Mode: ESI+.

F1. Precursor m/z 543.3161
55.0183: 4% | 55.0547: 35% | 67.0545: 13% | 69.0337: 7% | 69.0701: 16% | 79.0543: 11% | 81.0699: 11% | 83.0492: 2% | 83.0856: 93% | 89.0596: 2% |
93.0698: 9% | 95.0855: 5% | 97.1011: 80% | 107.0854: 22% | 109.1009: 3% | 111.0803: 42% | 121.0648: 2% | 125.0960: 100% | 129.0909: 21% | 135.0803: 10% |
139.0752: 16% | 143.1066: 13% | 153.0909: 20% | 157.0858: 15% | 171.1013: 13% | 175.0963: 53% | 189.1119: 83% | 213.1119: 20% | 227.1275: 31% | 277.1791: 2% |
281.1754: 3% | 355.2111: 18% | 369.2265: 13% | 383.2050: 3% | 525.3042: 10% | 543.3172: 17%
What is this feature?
Ion formula probably C28H47O10+. This scan alone may not settle the call. Retention time: 318 s.
Annotated peaks: 543.3172 C28H47O10+ precursor; 525.3042 C28H45O9+ (loss of H2O); 369.2265 C20H33O6+; 355.2111 C19H31O6+; 227.1275 C12H19O4+; 213.1119 C11H17O4+; 189.1119 C9H17O4+; 175.0963 C8H15O4+; 171.1013 C9H15O3+; 157.0858 C8H13O3+; 153.0909 C9H13O2+; 143.1066 C8H15O2+; 139.0752 C8H11O2+; 135.0803 C9H11O+; 129.0909 C7H13O2+; 125.0960 C8H13O+; 111.0803 C7H11O+; 107.0854 C8H11+; 97.1011 C7H13+; 95.0855 C7H11+; 93.0698 C7H9+; 83.0856 C6H11+; 81.0699 C6H9+; 79.0543 C6H7+; 69.0701 C5H9+; 69.0337 C4H5O+; 67.0545 C5H7+; 55.0547 C4H7+

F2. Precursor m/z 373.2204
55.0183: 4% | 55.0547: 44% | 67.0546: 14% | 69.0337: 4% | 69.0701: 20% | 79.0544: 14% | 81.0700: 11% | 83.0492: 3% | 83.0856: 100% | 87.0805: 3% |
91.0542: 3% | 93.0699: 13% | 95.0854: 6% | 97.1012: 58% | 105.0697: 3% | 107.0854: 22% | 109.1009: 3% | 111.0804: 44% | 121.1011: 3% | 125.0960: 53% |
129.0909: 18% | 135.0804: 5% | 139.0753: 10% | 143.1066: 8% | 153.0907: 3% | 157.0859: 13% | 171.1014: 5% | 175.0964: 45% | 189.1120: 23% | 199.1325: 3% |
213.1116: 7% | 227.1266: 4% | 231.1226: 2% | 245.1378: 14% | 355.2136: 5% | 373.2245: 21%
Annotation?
Ion formula probably C19H33O7+. Retention time: 319 s.
Annotated peaks: 373.2245 C19H33O7+ precursor; 245.1378 C12H21O5+; 213.1116 C11H17O4+; 189.1120 C9H17O4+; 175.0964 C8H15O4+; 171.1014 C9H15O3+; 157.0859 C8H13O3+; 143.1066 C8H15O2+; 139.0753 C8H11O2+; 135.0804 C9H11O+; 129.0909 C7H13O2+; 125.0960 C8H13O+; 111.0804 C7H11O+; 107.0854 C8H11+; 97.1012 C7H13+; 95.0854 C7H11+; 93.0699 C7H9+; 83.0856 C6H11+; 81.0700 C6H9+; 79.0544 C6H7+; 69.0701 C5H9+; 67.0546 C5H7+; 55.0547 C4H7+; 55.0183 C3H3O+

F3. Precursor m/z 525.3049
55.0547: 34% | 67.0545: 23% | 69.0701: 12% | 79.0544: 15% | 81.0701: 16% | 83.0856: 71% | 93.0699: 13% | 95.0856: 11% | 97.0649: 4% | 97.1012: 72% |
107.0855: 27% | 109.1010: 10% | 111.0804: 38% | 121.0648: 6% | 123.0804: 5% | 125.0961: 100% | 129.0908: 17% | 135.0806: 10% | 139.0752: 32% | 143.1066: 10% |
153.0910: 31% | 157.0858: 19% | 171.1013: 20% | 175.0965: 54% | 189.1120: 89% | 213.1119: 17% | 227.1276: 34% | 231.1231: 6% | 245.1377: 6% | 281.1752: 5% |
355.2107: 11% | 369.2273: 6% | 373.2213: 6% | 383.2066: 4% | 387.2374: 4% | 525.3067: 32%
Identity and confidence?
Ion formula probably C28H45O9+. Another ion of the same compound would help confirm this. Retention time: 319 s.
Annotated peaks: 525.3067 C28H45O9+ precursor; 387.2374 C20H35O7+; 383.2066 C20H31O7+; 373.2213 C19H33O7+; 369.2273 C20H33O6+; 355.2107 C19H31O6+; 281.1752 C16H25O4+; 245.1377 C12H21O5+; 231.1231 C11H19O5+; 227.1276 C12H19O4+; 213.1119 C11H17O4+; 189.1120 C9H17O4+; 175.0965 C8H15O4+; 171.1013 C9H15O3+; 157.0858 C8H13O3+; 153.0910 C9H13O2+; 143.1066 C8H15O2+; 139.0752 C8H11O2+; 135.0806 C9H11O+; 129.0908 C7H13O2+; 125.0961 C8H13O+; 123.0804 C8H11O+; 121.0648 C8H9O+; 111.0804 C7H11O+; 109.1010 C8H13+; 107.0855 C8H11+; 97.1012 C7H13+; 97.0649 C6H9O+; 95.0856 C7H11+; 93.0699 C7H9+; 83.0856 C6H11+; 81.0701 C6H9+; 79.0544 C6H7+; 69.0701 C5H9+; 67.0545 C5H7+; 55.0547 C4H7+

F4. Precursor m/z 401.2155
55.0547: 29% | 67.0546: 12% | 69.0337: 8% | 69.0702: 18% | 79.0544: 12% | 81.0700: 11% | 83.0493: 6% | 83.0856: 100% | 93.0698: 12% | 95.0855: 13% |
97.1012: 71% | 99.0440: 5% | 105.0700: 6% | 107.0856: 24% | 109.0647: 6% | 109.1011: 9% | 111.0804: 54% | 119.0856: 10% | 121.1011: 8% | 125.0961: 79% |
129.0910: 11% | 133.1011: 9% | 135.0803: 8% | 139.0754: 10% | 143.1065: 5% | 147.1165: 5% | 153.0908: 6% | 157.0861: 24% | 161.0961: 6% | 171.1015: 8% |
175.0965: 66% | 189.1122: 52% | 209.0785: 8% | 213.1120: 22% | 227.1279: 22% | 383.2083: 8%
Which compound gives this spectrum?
Tentative formulas, best first: C20H33O8+ 0.57. Assuming C20H33O8+: fragments: 227.1279 C12H19O4+, 213.1120 C11H17O4+, 189.1122 C9H17O4+, 175.0965 C8H15O4+, 171.1015 C9H15O3+, 161.0961 C11H13O+, 157.0861 C8H13O3+, 153.0908 C9H13O2+, 147.1165 C11H15+, 143.1065 C8H15O2+, 139.0754 C8H11O2+, 135.0803 C9H11O+, 133.1011 C10H13+, 129.0910 C7H13O2+, 125.0961 C8H13O+, 119.0856 C9H11+, 111.0804 C7H11O+, 109.1011 C8H13+, 109.0647 C7H9O+, 107.0856 C8H11+, 105.0700 C8H9+, 99.0440 C5H7O2+, 97.1012 C7H13+, 95.0855 C7H11+, 93.0698 C7H9+, 83.0856 C6H11+, 83.0493 C5H7O+, 81.0700 C6H9+, 79.0544 C6H7+, 69.0702 C5H9+, 69.0337 C4H5O+, 67.0546 C5H7+, 55.0547 C4H7+. Retention time: 320 s.

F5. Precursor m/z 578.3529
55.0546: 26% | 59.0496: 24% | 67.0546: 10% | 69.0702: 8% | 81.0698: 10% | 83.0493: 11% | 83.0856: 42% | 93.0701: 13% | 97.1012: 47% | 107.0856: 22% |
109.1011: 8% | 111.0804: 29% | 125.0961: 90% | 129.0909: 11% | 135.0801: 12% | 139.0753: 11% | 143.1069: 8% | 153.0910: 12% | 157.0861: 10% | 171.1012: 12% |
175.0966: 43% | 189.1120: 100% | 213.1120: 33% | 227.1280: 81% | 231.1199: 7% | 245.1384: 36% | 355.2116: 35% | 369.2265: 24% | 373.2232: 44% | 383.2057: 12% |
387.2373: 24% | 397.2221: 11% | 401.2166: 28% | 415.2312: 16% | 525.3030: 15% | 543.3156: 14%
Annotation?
Ion formula probably C28H52NO11+. Retention time: 320 s.
Annotated peaks: 543.3156 C28H47O10+ (loss of H2O + NH3); 415.2312 C21H35O8+; 401.2166 C20H33O8+; 387.2373 C20H35O7+; 373.2232 C19H33O7+; 369.2265 C20H33O6+; 355.2116 C19H31O6+; 245.1384 C12H21O5+; 227.1280 C12H19O4+; 213.1120 C11H17O4+; 189.1120 C9H17O4+; 175.0966 C8H15O4+; 171.1012 C9H15O3+; 157.0861 C8H13O3+; 153.0910 C9H13O2+; 143.1069 C8H15O2+; 139.0753 C8H11O2+; 135.0801 C9H11O+; 129.0909 C7H13O2+; 125.0961 C8H13O+; 111.0804 C7H11O+; 109.1011 C8H13+; 107.0856 C8H11+; 97.1012 C7H13+; 93.0701 C7H9+; 83.0856 C6H11+; 83.0493 C5H7O+; 81.0698 C6H9+; 69.0702 C5H9+; 67.0546 C5H7+; 59.0496 C3H7O+; 55.0546 C4H7+

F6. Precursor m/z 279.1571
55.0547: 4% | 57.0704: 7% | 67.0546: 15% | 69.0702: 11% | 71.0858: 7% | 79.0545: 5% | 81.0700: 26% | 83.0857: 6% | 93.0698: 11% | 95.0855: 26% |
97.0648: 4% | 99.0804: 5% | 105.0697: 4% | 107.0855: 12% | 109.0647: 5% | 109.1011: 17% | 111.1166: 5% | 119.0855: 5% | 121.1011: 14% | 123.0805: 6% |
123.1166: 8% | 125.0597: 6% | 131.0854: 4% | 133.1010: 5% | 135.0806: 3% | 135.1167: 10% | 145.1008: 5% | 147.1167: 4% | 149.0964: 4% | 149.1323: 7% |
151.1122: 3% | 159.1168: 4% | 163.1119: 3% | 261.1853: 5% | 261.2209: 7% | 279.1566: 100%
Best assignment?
Ion formula probably C14H24NaO4+. Retention time: 320 s.
Annotated peaks: 279.1566 C14H24NaO4+ precursor; 163.1119 C11H15O+; 159.1168 C12H15+; 151.1122 C10H15O+; 149.1323 C11H17+; 149.0964 C10H13O+; 147.1167 C11H15+; 145.1008 C11H13+; 135.1167 C10H15+; 135.0806 C9H11O+; 133.1010 C10H13+; 131.0854 C10H11+; 125.0597 C7H9O2+; 123.1166 C9H15+; 123.0805 C8H11O+; 119.0855 C9H11+; 111.1166 C8H15+; 109.1011 C8H13+; 109.0647 C7H9O+; 107.0855 C8H11+; 105.0697 C8H9+; 99.0804 C6H11O+; 97.0648 C6H9O+; 95.0855 C7H11+; 93.0698 C7H9+; 83.0857 C6H11+; 81.0700 C6H9+; 79.0545 C6H7+; 71.0858 C5H11+; 69.0702 C5H9+; 67.0546 C5H7+; 57.0704 C4H9+; 55.0547 C4H7+

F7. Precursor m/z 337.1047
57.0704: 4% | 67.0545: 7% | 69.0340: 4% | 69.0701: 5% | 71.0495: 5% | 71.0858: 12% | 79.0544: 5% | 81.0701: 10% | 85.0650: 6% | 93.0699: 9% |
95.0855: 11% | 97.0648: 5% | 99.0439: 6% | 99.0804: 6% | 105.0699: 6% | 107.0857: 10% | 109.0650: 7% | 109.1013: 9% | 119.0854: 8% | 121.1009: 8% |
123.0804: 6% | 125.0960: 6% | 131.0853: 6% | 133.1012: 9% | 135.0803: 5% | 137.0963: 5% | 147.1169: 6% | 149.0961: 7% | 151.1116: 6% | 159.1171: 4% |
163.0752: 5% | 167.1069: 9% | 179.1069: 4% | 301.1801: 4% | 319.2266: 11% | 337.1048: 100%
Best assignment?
Likely formula C18H18O5 ([M+Na]+, ion C18H18NaO5+). This scan alone may not settle the call. Retention time: 321 s.
Annotated peaks: 337.1048 C18H18NaO5+ precursor; 179.1069 C11H15O2+; 167.1069 C10H15O2+; 163.0752 C10H11O2+; 159.1171 C12H15+; 151.1116 C10H15O+; 149.0961 C10H13O+; 147.1169 C11H15+; 137.0963 C9H13O+; 135.0803 C9H11O+; 133.1012 C10H13+; 131.0853 C10H11+; 125.0960 C8H13O+; 123.0804 C8H11O+; 119.0854 C9H11+; 109.1013 C8H13+; 109.0650 C7H9O+; 107.0857 C8H11+; 105.0699 C8H9+; 99.0804 C6H11O+; 99.0439 C5H7O2+; 97.0648 C6H9O+; 95.0855 C7H11+; 93.0699 C7H9+; 85.0650 C5H9O+; 81.0701 C6H9+; 79.0544 C6H7+; 71.0858 C5H11+; 71.0495 C4H7O+; 69.0701 C5H9+; 69.0340 C4H5O+; 67.0545 C5H7+; 57.0704 C4H9+

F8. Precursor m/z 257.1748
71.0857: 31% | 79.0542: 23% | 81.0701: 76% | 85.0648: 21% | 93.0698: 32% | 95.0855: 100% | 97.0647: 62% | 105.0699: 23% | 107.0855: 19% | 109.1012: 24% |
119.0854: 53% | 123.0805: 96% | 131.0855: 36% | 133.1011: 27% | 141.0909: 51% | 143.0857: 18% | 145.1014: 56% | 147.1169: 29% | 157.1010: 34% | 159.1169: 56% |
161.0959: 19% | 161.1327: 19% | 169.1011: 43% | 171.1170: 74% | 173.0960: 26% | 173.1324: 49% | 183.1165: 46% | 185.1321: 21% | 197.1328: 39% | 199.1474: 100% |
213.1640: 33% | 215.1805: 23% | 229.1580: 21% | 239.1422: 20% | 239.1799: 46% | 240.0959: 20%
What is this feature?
Likely formula C14H24O4 ([M+H]+, ion C14H25O4+). Likely class: Fatty Acyls. This scan alone may not settle the call. Retention time: 321 s.
Possible structures for C14H24O4 [M+H]+ (probability): 0.15 dimethyl (E)-dodec-2-enedioate, COC(=O)C=CCCCCCCCCC(=O)OC; 0.05 dimethyl (E)-5,6-dimethyldec-5-enedioate, COC(=O)CCCC(C)=C(C)CCCC(=O)OC; 0.03 dimethyl 6-methylideneundecanedioate, C=C(CCCCC(=O)OC)CCCCC(=O)OC; 0.77 something else
Annotated peaks: 185.1321 C14H17+ (loss of H8O4); 173.1324 C13H17+ (loss of CH8O4); 173.0960 C12H13O+ (loss of C2H12O3); 171.1170 C13H15+ (loss of CH10O4); 169.1011 C13H13+ (loss of CH12O4); 161.1327 C12H17+ (loss of C2H8O4); 161.0959 C11H13O+ (loss of C3H12O3); 159.1169 C12H15+ (loss of C2H10O4); 157.1010 C12H13+; 147.1169 C11H15+; 145.1014 C11H13+; 143.0857 C11H11+; 141.0909 C8H13O2+; 133.1011 C10H13+; 131.0855 C10H11+; 123.0805 C8H11O+; 119.0854 C9H11+; 109.1012 C8H13+; 107.0855 C8H11+; 105.0699 C8H9+; 97.0647 C6H9O+; 95.0855 C7H11+; 93.0698 C7H9+; 85.0648 C5H9O+; 81.0701 C6H9+; 79.0542 C6H7+; 71.0857 C5H11+

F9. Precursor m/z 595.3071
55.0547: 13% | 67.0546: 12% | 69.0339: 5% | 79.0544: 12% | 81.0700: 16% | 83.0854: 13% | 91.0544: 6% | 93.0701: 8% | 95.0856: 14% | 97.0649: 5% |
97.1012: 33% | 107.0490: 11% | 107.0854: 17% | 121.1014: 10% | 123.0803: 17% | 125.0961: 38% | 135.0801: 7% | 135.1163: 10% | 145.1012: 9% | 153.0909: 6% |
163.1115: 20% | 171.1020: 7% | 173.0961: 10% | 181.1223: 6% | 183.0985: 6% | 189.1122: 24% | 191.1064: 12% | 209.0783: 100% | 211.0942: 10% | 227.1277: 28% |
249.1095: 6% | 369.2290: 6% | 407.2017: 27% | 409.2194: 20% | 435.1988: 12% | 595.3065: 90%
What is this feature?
Tentative formulas, best first: C29H48NaO11+ 0.08. Low-mass fragments fit 171.1020 C9H15O3+, 163.1115 C11H15O+, 145.1012 C11H13+, 135.1163 C10H15+, 135.0801 C9H11O+, 125.0961 C8H13O+, 123.0803 C8H11O+, 107.0854 C8H11+, 107.0490 C7H7O+, 97.1012 C7H13+, 97.0649 C6H9O+, 95.0856 C7H11+, 93.0701 C7H9+, 91.0544 C7H7+, 83.0854 C6H11+, 81.0700 C6H9+, 79.0544 C6H7+, 69.0339 C4H5O+, 67.0546 C5H7+, 55.0547 C4H7+. Retention time: 322 s.

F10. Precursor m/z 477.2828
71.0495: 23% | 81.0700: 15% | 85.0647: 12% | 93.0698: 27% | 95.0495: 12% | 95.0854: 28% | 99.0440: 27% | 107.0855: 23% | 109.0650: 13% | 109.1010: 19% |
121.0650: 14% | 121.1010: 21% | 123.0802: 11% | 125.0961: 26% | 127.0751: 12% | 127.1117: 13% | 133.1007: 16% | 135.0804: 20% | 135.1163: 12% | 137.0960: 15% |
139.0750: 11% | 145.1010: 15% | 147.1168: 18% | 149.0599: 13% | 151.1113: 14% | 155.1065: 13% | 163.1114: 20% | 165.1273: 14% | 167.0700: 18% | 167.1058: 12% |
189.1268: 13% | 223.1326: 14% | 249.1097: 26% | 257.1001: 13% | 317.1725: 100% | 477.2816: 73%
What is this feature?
Tentative formulas, best first: C25H42NaO7+ 0.20. Low-mass fragments fit 165.1273 C11H17O+, 163.1114 C11H15O+, 155.1065 C9H15O2+, 147.1168 C11H15+, 145.1010 C11H13+, 137.0960 C9H13O+, 135.1163 C10H15+, 135.0804 C9H11O+, 133.1007 C10H13+, 127.1117 C8H15O+, 127.0751 C7H11O2+, 125.0961 C8H13O+, 123.0802 C8H11O+, 121.0650 C8H9O+, 109.1010 C8H13+, 109.0650 C7H9O+, 107.0855 C8H11+, 99.0440 C5H7O2+, 95.0854 C7H11+, 95.0495 C6H7O+, 93.0698 C7H9+, 85.0647 C5H9O+, 81.0700 C6H9+, 71.0495 C4H7O+. Retention time: 322 s.

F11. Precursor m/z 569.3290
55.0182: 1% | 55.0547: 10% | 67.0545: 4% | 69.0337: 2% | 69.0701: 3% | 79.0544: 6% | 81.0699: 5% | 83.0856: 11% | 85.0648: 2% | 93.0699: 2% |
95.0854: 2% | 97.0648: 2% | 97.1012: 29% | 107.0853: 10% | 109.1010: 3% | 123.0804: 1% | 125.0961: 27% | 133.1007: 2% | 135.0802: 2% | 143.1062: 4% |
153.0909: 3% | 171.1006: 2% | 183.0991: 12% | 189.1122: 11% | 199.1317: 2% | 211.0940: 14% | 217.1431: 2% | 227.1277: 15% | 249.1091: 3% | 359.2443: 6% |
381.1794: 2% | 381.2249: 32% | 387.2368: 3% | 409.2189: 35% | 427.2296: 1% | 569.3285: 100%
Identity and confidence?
Ion formula probably C28H50NaO10+. Retention time: 323 s.
Annotated peaks: 569.3285 C28H50NaO10+ precursor; 409.2189 C20H34NaO7+; 381.2249 C19H34NaO6+; 249.1091 C12H18NaO4+; 227.1277 C12H19O4+; 217.1431 C11H21O4+; 211.0940 C9H16NaO4+; 189.1122 C9H17O4+; 183.0991 C8H16NaO3+; 171.1006 C9H15O3+; 153.0909 C9H13O2+; 143.1062 C8H15O2+; 135.0802 C9H11O+; 133.1007 C10H13+; 125.0961 C8H13O+; 123.0804 C8H11O+; 109.1010 C8H13+; 107.0853 C8H11+; 97.1012 C7H13+; 97.0648 C6H9O+; 95.0854 C7H11+; 93.0699 C7H9+; 85.0648 C5H9O+; 83.0856 C6H11+; 81.0699 C6H9+; 79.0544 C6H7+; 69.0701 C5H9+; 69.0337 C4H5O+; 67.0545 C5H7+; 55.0547 C4H7+

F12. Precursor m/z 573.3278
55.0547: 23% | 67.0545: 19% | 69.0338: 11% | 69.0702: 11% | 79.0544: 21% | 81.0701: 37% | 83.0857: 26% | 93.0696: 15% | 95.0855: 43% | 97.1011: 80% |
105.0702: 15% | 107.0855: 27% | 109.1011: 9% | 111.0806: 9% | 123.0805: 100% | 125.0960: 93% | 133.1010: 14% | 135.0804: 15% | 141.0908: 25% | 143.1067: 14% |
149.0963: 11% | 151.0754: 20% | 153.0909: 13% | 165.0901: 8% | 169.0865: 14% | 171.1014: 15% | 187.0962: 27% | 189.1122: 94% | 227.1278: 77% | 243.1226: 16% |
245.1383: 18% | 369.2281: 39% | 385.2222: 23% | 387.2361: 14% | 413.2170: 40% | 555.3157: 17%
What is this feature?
Tentative formulas, best first: C29H49O11+ 0.75. Assuming C29H49O11+: main product ions: 555.3157 C29H47O10+, 413.2170 C21H33O8+, 385.2222 C20H33O7+, 369.2281 C20H33O6+, 245.1383 C12H21O5+, 243.1226 C12H19O5+, 227.1278 C12H19O4+, 189.1122 C9H17O4+, 187.0962 C9H15O4+, 171.1014 C9H15O3+, 169.0865 C9H13O3+, 165.0901 C10H13O2+, 153.0909 C9H13O2+, 151.0754 C9H11O2+, 149.0963 C10H13O+, 143.1067 C8H15O2+, 141.0908 C8H13O2+, 135.0804 C9H11O+, 133.1010 C10H13+, 125.0960 C8H13O+, 123.0805 C8H11O+, 111.0806 C7H11O+, 109.1011 C8H13+, 107.0855 C8H11+, 105.0702 C8H9+, 97.1011 C7H13+, 95.0855 C7H11+, 93.0696 C7H9+, 83.0857 C6H11+, 81.0701 C6H9+, 79.0544 C6H7+, 69.0702 C5H9+, 69.0338 C4H5O+, 67.0545 C5H7+, 55.0547 C4H7+. Mass differences fit H2O to 555.3157. Retention time: 323 s.

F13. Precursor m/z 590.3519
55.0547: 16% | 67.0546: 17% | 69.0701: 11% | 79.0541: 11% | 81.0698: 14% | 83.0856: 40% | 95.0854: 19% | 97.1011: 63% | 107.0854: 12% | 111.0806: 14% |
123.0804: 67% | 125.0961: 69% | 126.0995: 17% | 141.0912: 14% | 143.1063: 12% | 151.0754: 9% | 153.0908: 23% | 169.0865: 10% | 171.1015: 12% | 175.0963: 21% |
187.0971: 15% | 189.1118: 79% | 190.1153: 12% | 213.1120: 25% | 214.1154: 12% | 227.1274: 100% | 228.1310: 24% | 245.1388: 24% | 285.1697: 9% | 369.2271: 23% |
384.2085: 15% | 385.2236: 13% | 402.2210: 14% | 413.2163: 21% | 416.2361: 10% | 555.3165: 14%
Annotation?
Tentative formulas, best first: C29H52NO11+ 0.23. Mass differences fit H2O + NH3 to 555.3165. Low-mass fragments fit 171.1015 C9H15O3+, 169.0865 C9H13O3+, 143.1063 C8H15O2+, 141.0912 C8H13O2+, 125.0961 C8H13O+, 123.0804 C8H11O+, 111.0806 C7H11O+, 107.0854 C8H11+, 97.1011 C7H13+, 95.0854 C7H11+, 83.0856 C6H11+, 81.0698 C6H9+, 79.0541 C6H7+, 69.0701 C5H9+, 67.0546 C5H7+, 55.0547 C4H7+. Retention time: 324 s.

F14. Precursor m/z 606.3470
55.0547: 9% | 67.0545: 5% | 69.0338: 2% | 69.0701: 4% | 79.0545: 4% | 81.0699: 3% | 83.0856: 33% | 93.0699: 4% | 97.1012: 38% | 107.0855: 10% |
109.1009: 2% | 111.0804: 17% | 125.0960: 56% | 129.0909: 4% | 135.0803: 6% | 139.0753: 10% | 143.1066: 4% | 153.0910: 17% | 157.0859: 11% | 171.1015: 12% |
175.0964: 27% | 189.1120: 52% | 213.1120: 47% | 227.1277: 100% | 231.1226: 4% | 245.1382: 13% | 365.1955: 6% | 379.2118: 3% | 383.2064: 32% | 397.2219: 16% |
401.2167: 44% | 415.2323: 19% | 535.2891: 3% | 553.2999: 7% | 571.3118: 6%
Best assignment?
Ion formula probably C29H52NO12+. Retention time: 324 s.
Annotated peaks: 571.3118 C29H47O11+ (loss of H2O + NH3); 553.2999 C29H45O10+ (loss of 2 H2O + NH3); 415.2323 C21H35O8+; 401.2167 C20H33O8+; 397.2219 C21H33O7+; 383.2064 C20H31O7+; 245.1382 C12H21O5+; 231.1226 C11H19O5+; 227.1277 C12H19O4+; 213.1120 C11H17O4+; 189.1120 C9H17O4+; 175.0964 C8H15O4+; 171.1015 C9H15O3+; 157.0859 C8H13O3+; 153.0910 C9H13O2+; 143.1066 C8H15O2+; 139.0753 C8H11O2+; 135.0803 C9H11O+; 125.0960 C8H13O+; 111.0804 C7H11O+; 107.0855 C8H11+; 97.1012 C7H13+; 83.0856 C6H11+; 79.0545 C6H7+; 67.0545 C5H7+; 55.0547 C4H7+

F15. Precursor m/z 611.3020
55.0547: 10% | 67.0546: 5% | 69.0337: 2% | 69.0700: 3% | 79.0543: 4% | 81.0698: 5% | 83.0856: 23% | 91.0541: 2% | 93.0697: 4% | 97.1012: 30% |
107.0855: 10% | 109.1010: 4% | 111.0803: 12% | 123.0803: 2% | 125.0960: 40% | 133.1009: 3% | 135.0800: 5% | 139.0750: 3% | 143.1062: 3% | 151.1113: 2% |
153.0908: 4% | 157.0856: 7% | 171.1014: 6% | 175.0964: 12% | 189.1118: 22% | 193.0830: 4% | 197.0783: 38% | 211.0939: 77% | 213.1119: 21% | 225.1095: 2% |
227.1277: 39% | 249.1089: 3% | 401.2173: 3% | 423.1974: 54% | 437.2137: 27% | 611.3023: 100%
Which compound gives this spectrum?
Ion formula probably C29H48NaO12+. Retention time: 325 s.
Annotated peaks: 611.3023 C29H48NaO12+ precursor; 437.2137 C21H34NaO8+; 423.1974 C20H32NaO8+; 401.2173 C20H33O8+; 249.1089 C12H18NaO4+; 227.1277 C12H19O4+; 213.1119 C11H17O4+; 211.0939 C9H16NaO4+; 197.0783 C8H14NaO4+; 193.0830 C9H14NaO3+; 189.1118 C9H17O4+; 175.0964 C8H15O4+; 171.1014 C9H15O3+; 157.0856 C8H13O3+; 153.0908 C9H13O2+; 135.0800 C9H11O+; 133.1009 C10H13+; 125.0960 C8H13O+; 111.0803 C7H11O+; 109.1010 C8H13+; 107.0855 C8H11+; 97.1012 C7H13+; 93.0697 C7H9+; 83.0856 C6H11+; 81.0698 C6H9+; 79.0543 C6H7+; 67.0546 C5H7+; 55.0547 C4H7+

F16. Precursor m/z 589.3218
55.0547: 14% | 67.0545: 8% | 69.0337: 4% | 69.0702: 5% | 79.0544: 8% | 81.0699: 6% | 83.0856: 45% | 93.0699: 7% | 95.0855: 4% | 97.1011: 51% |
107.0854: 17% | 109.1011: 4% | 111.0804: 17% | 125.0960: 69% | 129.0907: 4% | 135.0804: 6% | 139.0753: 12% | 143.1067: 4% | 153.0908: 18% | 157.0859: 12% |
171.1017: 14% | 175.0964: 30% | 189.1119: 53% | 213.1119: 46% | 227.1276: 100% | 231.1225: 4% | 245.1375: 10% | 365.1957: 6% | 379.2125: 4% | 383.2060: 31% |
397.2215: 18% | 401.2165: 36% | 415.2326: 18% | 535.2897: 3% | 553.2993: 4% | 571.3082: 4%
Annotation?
Ion formula probably C29H49O12+. Retention time: 325 s.
Annotated peaks: 415.2326 C21H35O8+; 401.2165 C20H33O8+; 397.2215 C21H33O7+; 383.2060 C20H31O7+; 379.2125 C21H31O6+; 365.1957 C20H29O6+; 245.1375 C12H21O5+; 231.1225 C11H19O5+; 227.1276 C12H19O4+; 213.1119 C11H17O4+; 189.1119 C9H17O4+; 175.0964 C8H15O4+; 171.1017 C9H15O3+; 157.0859 C8H13O3+; 153.0908 C9H13O2+; 139.0753 C8H11O2+; 135.0804 C9H11O+; 125.0960 C8H13O+; 111.0804 C7H11O+; 107.0854 C8H11+; 97.1011 C7H13+; 95.0855 C7H11+; 93.0699 C7H9+; 83.0856 C6H11+; 81.0699 C6H9+; 79.0544 C6H7+; 69.0702 C5H9+; 67.0545 C5H7+; 55.0547 C4H7+

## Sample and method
Source given for the study: environmental samples
Instrument: Q Exactive
Study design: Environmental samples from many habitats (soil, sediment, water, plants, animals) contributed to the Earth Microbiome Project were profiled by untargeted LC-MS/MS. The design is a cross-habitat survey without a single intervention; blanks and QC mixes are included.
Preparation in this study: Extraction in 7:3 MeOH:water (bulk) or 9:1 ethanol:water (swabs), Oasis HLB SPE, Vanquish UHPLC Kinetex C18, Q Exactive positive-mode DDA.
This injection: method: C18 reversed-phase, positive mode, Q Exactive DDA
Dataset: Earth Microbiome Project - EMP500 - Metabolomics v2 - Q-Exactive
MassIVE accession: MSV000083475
